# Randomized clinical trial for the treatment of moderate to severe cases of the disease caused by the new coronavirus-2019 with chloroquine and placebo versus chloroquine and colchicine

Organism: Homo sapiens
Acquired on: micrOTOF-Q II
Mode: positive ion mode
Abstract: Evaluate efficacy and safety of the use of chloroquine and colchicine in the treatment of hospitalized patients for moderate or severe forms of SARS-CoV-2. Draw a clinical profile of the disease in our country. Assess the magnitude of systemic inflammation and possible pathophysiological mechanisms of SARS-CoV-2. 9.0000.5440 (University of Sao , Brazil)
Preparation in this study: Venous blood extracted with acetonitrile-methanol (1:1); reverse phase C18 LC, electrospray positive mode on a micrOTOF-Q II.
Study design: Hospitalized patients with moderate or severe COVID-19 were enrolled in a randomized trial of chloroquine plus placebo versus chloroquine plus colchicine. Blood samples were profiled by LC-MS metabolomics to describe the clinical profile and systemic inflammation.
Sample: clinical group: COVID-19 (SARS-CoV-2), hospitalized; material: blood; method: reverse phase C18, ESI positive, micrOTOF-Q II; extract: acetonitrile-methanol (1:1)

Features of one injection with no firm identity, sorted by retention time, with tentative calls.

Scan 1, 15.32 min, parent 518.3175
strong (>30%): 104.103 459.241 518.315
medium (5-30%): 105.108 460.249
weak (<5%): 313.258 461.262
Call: Tentative composition C24H50NNaO7P+. This scan alone may not settle the call. Some main peaks are unassigned, so the spectrum may be mixed.

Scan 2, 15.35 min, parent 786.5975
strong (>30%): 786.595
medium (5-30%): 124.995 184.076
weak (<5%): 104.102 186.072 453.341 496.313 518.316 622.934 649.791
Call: Tentative composition C44H85NO8P+.

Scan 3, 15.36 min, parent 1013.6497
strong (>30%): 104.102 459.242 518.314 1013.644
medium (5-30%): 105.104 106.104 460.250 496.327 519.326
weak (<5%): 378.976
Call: Ion formula C48H100N2NaO14P2+; adduct and structure open.

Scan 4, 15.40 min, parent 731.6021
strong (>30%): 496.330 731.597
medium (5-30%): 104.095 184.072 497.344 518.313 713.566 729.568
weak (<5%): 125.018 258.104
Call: Tentative composition C41H84N2O6P+. This scan alone may not settle the call.

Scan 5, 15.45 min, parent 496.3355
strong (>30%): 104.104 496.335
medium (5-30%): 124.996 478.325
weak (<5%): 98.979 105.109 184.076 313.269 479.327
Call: Ion formula C24H51NO7P+; adduct and structure open.

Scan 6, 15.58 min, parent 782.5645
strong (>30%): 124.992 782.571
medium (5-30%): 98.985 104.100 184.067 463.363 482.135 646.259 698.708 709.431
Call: Tentative composition C44H81NO8P+. Some main peaks are unassigned, so the spectrum may be mixed.

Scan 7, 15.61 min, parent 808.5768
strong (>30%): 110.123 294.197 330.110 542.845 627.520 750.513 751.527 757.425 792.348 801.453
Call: Tentative composition C44H84NNaO8P+. This ion alone may not settle the call.

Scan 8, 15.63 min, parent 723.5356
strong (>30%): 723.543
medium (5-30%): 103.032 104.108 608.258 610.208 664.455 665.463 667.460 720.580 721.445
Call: Tentative composition C39H77N2NaO6P+. This ion alone may not settle the call.

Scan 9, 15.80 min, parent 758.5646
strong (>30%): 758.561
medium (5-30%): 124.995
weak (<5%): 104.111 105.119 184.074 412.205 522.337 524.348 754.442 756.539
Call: Tentative composition C42H81NO8P+.

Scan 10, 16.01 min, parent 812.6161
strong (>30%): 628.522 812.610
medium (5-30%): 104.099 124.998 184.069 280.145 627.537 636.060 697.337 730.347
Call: A weak lead: PC 38:3, C46H86NO8P, [M+H]+.

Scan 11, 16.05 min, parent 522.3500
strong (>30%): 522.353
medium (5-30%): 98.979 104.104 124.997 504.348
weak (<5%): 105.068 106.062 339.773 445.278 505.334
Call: Tentative composition C26H53NO7P+.

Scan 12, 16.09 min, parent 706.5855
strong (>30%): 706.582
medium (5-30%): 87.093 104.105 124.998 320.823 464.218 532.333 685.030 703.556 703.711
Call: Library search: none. No formula scored well. Small ions: 104.105 C5H14NO+.

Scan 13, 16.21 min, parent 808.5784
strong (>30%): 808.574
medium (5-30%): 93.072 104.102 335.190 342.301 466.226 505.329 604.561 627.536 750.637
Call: Ion formula C44H84NNaO8P+; adduct and structure open. This ion alone may not settle the call.

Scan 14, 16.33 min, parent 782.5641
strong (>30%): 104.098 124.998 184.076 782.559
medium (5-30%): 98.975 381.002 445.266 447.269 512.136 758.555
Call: Tentative composition C44H81NO8P+.

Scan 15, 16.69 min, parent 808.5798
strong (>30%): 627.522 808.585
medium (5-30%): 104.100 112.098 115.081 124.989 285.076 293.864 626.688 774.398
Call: Tentative composition C46H83NO8P+. This scan alone may not settle the call.

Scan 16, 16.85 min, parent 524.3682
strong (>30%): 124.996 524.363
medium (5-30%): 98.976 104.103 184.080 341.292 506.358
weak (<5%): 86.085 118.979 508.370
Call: Ion formula C26H55NO7P+; adduct and structure open.

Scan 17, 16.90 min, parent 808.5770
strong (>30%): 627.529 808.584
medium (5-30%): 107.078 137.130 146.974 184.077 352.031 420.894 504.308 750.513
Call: Tentative composition C46H83NO8P+. This scan alone may not settle the call.

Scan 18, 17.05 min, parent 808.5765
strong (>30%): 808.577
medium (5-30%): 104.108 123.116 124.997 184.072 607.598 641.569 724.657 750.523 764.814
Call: Ion formula C44H84NNaO8P+; adduct and structure open. This ion alone may not settle the call.

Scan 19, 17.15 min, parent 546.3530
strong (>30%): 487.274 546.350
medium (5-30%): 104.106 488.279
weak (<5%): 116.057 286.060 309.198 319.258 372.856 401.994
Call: Likely the lipid LPC 18:0 (C26H54NO7P, [M+Na]+). Estimated probability 0.77.
Peak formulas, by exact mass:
  104.106 C5H14NO+
  319.258 C19H36NaO2+
  487.274 C23H45NaO7P+ loss of C3H9N
  546.350 C26H54NNaO7P+ (precursor)

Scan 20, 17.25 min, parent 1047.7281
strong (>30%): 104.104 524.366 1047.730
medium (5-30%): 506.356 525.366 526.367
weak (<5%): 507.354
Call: Ion formula C52H109N2O14P2+; adduct and structure open. Some main peaks are unassigned, so the spectrum may be mixed.

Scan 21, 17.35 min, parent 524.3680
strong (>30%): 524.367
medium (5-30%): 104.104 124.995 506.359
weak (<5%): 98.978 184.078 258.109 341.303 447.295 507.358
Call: Ion formula C26H55NO7P+; adduct and structure open.

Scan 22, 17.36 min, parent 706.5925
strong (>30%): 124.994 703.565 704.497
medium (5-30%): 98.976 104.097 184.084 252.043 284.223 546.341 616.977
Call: Tentative composition C39H82N2O6P+. What was isolated is the M+1 isotope of that ion.

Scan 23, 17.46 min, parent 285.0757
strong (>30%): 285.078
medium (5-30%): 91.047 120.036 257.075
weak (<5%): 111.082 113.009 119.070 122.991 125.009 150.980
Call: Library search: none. No formula scored well. Small ions: 119.070 C5H11O3+.

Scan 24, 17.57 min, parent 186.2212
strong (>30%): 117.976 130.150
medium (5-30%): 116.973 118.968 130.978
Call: Tentative composition C12H28N+. Some main peaks are unassigned, so the spectrum may be mixed.

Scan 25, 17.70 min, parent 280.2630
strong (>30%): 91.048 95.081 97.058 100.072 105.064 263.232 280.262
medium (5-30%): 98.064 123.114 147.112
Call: Tentative composition C18H34NO+. Some main peaks are unassigned, so the spectrum may be mixed.

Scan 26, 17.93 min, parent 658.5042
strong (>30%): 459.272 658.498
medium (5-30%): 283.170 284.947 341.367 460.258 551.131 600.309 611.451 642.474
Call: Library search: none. Formula candidates: C40H68NO6+ (score 0.15, explains 49%).

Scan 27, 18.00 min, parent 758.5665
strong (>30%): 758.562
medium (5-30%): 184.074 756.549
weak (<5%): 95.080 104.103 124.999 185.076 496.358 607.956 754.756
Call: Ion formula C42H81NO8P+; adduct and structure open.

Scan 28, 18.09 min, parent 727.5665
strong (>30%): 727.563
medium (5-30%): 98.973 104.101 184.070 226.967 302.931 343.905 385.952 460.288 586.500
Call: Tentative composition C39H81N2NaO6P+. This ion alone may not settle the call.

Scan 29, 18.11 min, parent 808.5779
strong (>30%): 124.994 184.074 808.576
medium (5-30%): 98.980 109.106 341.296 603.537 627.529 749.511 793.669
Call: Likely formula C46H82NO8P ([M+H]+, ion C46H83NO8P+). Estimated probability 0.74.
Peak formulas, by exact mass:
  603.537 C39H71O4+
  749.511 C43H74O8P+ loss of C3H9N
  808.576 C46H83NO8P+ (precursor)

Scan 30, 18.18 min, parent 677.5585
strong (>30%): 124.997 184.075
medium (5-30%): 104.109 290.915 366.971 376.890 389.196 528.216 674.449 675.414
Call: Likely the lipid SM 32:0;O2 (C37H77N2O6P, [M+H]+).

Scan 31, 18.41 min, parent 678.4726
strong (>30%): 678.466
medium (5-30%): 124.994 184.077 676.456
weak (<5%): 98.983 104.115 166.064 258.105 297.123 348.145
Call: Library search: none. Formula candidates: C42H64NO6+ (score 0.11, explains 63%).

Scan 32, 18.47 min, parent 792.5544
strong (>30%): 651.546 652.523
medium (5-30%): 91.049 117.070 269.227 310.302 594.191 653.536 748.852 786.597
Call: Tentative composition C45H79NO8P+. This scan alone may not settle the call.

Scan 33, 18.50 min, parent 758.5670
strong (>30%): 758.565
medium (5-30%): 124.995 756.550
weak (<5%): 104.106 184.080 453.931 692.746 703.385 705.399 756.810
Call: Tentative composition C42H81NO8P+.

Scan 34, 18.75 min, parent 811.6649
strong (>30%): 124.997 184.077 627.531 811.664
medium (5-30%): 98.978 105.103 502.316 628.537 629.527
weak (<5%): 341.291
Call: Tentative composition C47H92N2O6P+. Estimated probability 0.74.
Peak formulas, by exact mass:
  105.103 C4H13N2O+
  124.997 C4HN2O3+
  629.527 C37H74O5P+
  811.664 C47H92N2O6P+ (precursor)
